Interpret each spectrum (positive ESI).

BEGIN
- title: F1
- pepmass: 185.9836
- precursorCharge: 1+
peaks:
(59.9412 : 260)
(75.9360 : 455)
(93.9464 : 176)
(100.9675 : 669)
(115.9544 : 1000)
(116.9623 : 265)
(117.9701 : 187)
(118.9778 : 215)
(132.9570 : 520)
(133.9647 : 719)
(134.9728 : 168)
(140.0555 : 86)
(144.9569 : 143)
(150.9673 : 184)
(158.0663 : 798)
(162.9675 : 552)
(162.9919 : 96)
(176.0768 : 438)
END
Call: Reads as inorganic or metal-containing ion. Estimated probability 0.80. Observed at 0.5 min.

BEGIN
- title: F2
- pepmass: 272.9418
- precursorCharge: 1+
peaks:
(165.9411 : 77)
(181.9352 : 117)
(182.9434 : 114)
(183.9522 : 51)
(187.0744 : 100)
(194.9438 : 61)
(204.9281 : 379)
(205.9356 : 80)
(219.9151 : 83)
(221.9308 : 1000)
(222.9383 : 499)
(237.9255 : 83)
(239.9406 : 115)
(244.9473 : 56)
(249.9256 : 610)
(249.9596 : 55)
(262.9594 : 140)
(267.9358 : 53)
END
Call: Reads as inorganic or metal-containing ion. Estimated probability 0.80. Observed at 0.5 min.

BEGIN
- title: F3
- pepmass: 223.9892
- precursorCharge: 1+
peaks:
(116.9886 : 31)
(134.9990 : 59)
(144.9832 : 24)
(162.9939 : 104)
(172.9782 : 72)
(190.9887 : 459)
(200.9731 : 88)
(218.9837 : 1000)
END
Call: Reads as metal adduct ion. Estimated probability 0.58. Observed at 0.5 min.

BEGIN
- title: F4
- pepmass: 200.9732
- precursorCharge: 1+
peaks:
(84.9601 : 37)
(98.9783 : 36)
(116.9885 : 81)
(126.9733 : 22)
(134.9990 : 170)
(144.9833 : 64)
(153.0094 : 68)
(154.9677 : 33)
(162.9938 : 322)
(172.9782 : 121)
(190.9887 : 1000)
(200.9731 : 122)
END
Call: Reads as calcium adduct ion (CaC8H3NO3+). Estimated probability 0.93. Observed at 0.5 min.

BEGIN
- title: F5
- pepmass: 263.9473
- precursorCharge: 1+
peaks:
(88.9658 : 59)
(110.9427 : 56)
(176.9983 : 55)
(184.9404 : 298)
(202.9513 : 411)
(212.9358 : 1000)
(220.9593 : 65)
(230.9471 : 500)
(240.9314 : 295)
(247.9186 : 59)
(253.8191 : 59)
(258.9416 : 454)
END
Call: Reads as inorganic or metal-containing ion. Estimated probability 0.80. Observed at 0.5 min.

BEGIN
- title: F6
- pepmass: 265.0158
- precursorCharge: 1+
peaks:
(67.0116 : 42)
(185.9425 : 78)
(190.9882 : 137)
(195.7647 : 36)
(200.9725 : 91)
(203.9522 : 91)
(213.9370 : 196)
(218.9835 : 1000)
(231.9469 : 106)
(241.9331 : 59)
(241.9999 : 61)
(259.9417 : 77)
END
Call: Reads as inorganic or metal-containing ion. Estimated probability 0.80. Observed at 0.5 min.

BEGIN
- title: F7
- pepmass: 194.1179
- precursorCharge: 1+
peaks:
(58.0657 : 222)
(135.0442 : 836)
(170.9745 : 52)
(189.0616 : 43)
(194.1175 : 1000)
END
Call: Tentatively (4-carboxyphenyl)methyl-trimethylazanium, C[N+](C)(C)Cc1ccc(C(=O)O)cc1 (C11H16NO2, [M]+). Estimated probability 0.57. Observed at 0.5 min.
Annotated peaks: 58.0657 C3H8N+ loss of C8H8O2; 135.0442 C8H7O2+ loss of C3H9N; 194.1175 precursor
Candidates for C11H16NO2 [M]+, with the chance of each: (4-carboxyphenyl)methyl-trimethylazanium, C[N+](C)(C)Cc1ccc(C(=O)O)cc1, p=0.57; (3-carboxyphenyl)methyl-trimethylazanium, C[N+](C)(C)Cc1cccc(C(=O)O)c1, p=0.06; none of these, p=0.37

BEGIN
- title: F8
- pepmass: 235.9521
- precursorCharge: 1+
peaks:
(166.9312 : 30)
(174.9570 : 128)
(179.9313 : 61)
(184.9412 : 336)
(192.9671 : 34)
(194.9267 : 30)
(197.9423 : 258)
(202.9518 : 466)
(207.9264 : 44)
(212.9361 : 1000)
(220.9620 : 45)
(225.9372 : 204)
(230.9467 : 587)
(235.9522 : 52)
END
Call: Reads as inorganic or metal-containing ion. Estimated probability 0.80. Observed at 0.5 min.

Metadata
Instrument: Q Exactive HF
Preparation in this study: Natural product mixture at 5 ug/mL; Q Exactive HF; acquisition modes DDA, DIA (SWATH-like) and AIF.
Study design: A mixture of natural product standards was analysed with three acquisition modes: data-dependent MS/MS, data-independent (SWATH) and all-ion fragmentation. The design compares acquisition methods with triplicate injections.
Dose: 5 ug/mL
Run type: standard
Material: mixture of natural product standards
Method: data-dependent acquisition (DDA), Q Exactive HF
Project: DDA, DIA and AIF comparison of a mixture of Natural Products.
